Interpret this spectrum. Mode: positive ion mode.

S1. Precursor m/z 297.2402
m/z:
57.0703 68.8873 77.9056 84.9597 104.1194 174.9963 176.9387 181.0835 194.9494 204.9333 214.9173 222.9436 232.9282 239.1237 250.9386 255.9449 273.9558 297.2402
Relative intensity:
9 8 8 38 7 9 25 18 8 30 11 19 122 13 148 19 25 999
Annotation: Likely inorganic or metal-containing ion. A better scan would help confirm this. Eluted at 7.0 min.

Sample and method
MS platform: Q Exactive
Study design: Plasma and cerebrospinal fluid from people with HIV-associated neurocognitive disorder were analysed on a Q Exactive with three different LC columns (C8, C18, polar C18). The design is a column comparison test rather than a biological comparison.
Run type: blank
Method: positive mode, polar C18 column, Q Exactive
Title: HIV-Associated Neurocognitive Disorder Column Test
MassIVE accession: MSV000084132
